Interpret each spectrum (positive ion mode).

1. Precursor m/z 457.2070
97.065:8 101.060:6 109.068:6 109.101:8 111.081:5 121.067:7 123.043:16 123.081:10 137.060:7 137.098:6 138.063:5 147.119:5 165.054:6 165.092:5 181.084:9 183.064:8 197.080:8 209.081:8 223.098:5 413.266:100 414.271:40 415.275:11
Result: Low-mass fragments fit 97.065 C6H9O+. No confident formula. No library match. Retention time: 368 s.

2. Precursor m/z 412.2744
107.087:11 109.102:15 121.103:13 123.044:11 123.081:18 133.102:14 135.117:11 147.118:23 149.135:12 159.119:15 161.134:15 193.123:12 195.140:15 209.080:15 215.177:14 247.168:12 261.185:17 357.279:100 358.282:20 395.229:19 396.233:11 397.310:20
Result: Low-mass fragments fit 159.119 C12H15+, 147.118 C11H15+, 133.102 C10H13+, 109.102 C8H13+, 107.087 C8H11+. No confident formula. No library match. Retention time: 391 s.

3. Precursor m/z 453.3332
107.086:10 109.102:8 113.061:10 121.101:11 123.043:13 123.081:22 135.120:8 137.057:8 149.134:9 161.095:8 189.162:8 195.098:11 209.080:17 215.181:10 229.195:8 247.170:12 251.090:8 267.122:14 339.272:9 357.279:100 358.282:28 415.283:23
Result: Low-mass fragments fit 149.134 C11H17+, 113.061 C6H9O2+, 109.102 C8H13+, 107.086 C8H11+. No confident formula. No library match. Retention time: 394 s.

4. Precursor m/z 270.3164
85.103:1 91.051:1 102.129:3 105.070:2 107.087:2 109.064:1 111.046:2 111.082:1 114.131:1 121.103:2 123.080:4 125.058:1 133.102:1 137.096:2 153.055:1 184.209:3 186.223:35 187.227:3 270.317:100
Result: Composition C18H40N+; not identified further. This scan alone may not settle the call. Retention time: 401 s.

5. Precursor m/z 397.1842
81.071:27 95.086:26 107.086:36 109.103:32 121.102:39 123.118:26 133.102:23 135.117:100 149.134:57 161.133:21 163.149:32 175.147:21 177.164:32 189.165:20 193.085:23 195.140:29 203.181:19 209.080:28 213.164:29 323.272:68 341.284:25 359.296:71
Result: Low-mass fragments fit 163.149 C12H19+, 149.134 C11H17+, 135.117 C10H15+, 107.086 C8H11+, 81.071 C6H9+. No confident formula. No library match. Retention time: 443 s.

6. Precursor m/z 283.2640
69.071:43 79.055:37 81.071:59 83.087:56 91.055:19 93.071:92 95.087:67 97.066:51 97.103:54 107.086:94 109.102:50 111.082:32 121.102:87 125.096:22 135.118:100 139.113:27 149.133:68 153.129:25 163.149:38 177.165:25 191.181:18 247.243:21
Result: Losses from the precursor: 2 H2O to 247.243. Likely formula C18H34O2 ([M+H]+, ion C18H35O2+). Likely class: Fatty Acyls. Retention time: 455 s.

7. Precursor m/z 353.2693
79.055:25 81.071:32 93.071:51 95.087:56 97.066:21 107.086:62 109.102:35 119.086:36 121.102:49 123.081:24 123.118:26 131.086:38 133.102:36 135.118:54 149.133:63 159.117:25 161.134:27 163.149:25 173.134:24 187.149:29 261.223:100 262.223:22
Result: Likely the lipid MG 18:3 (C21H36O4, [M+H]+). Retention time: 458 s.

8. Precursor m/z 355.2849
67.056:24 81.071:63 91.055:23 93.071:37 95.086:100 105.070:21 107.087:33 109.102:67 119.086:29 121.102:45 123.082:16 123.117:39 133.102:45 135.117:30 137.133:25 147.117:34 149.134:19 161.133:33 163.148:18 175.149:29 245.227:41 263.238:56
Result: Likely formula C21H38O4 ([M+H]+, ion C21H39O4+). Retention time: 483 s.

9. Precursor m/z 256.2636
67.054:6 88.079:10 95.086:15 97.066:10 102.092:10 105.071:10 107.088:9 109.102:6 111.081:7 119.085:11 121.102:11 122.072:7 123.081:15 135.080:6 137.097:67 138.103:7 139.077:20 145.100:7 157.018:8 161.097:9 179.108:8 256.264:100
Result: Fragments: 111.081 C7H11O+, 109.102 C8H13+, 102.092 C5H12NO+, 97.066 C6H9O+, 95.086 C7H11+, 67.054 C5H7+. Composition C16H34NO+; not identified further. Retention time: 495 s.

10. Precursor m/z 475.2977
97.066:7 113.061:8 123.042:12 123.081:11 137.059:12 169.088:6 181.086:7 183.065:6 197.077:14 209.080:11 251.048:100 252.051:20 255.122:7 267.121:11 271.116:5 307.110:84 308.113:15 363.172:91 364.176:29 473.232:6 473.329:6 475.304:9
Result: Fragments: 307.110 C16H20O4P+, 251.048 C12H12O4P+, 97.066 C6H9O+. Likely formula C28H43O4P ([M+H]+, ion C28H44O4P+). Retention time: 500 s.

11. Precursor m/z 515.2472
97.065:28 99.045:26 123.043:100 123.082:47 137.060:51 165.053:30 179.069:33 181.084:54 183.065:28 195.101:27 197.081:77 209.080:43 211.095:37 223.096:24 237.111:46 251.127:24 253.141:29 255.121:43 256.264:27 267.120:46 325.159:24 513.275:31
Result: Tentative composition C21H35N6O9+. The call may need more than this one scan. Retention time: 508 s.

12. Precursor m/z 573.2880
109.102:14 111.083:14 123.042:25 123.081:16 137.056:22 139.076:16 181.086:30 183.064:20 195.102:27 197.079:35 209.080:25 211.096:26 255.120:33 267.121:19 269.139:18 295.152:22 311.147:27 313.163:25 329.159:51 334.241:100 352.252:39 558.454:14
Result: Low-mass fragments fit 109.102 C8H13+. No confident formula. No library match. Retention time: 525 s.

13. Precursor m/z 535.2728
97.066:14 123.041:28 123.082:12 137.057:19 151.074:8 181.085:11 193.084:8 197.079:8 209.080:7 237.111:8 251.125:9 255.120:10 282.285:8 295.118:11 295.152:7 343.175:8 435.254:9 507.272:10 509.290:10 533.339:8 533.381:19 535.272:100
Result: No confident formula. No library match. Retention time: 534 s.

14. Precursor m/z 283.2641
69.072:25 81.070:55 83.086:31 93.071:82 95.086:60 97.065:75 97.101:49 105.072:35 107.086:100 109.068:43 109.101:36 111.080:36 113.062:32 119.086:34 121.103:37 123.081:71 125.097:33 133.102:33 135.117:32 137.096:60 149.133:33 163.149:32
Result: Peaks explained: 107.086 C8H11+, 97.065 C6H9O+, 93.071 C7H9+. Likely formula C18H34O2 ([M+H]+, ion C18H35O2+). Retention time: 537 s.
Possible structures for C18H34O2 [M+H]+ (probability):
  decyl oct-7-enoate, C=CCCCCCC(=O)OCCCCCCCCCC 20%
  octyl dec-9-enoate, C=CCCCCCCCC(=O)OCCCCCCCC 12%
  hexadec-15-enyl acetate, C=CCCCCCCCCCCCCCCOC(C)=O 4%
  not listed 64%

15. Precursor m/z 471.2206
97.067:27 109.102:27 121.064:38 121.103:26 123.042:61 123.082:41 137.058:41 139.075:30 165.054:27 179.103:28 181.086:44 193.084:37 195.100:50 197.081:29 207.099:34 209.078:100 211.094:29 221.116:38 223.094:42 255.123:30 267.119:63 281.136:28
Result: Low-mass fragments fit 109.102 C8H13+. No confident formula. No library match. Retention time: 556 s.

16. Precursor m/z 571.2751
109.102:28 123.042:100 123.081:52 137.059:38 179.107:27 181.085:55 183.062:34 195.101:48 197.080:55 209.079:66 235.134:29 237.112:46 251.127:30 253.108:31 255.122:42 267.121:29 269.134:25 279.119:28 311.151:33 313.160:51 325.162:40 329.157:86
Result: Low-mass fragments fit 109.102 C8H13+. No confident formula. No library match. Retention time: 556 s.

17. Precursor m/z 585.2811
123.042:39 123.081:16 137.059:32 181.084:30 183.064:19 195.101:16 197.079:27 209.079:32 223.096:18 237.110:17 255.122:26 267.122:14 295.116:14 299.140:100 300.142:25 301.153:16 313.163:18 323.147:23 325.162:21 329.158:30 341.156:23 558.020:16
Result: No confident formula. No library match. Retention time: 561 s.

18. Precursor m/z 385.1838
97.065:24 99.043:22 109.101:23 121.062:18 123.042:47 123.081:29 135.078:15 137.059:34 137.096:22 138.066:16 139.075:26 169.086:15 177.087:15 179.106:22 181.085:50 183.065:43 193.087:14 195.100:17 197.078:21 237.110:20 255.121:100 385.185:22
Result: Low-mass fragments fit 109.101 C8H13+. No confident formula. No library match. Retention time: 564 s.

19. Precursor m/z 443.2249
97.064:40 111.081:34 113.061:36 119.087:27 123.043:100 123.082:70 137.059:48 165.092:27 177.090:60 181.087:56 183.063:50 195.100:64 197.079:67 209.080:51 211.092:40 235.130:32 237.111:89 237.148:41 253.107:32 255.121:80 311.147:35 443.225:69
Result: Low-mass fragments fit 119.087 C9H11+, 113.061 C6H9O2+. No confident formula. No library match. Retention time: 564 s.

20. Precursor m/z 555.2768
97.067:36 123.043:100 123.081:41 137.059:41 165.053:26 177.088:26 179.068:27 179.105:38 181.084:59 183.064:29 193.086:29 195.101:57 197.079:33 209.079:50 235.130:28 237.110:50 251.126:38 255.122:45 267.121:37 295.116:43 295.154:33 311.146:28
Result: No confident formula. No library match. Retention time: 573 s.

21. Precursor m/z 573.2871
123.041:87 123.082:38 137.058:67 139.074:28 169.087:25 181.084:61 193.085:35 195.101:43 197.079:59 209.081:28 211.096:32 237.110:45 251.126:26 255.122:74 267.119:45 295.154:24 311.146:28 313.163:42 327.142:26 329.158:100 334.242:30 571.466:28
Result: No confident formula. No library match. Retention time: 574 s.

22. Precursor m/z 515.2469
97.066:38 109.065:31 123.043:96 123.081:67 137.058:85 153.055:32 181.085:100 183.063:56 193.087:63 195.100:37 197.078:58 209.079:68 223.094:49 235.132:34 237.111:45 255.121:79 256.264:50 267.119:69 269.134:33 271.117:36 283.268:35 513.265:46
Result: Tentative composition C23H40NaO11+. This scan alone may not settle the call. Retention time: 577 s.

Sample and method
Species named by the depositors: Homo sapiens
Acquired on: maXis
Preparation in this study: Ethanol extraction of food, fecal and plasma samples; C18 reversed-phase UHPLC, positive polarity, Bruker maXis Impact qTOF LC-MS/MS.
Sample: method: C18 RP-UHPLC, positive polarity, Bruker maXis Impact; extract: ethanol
Title: CIAO C18-LC-MS/MS Positive Polarity
Tags: fecal, plasma, food
Accession: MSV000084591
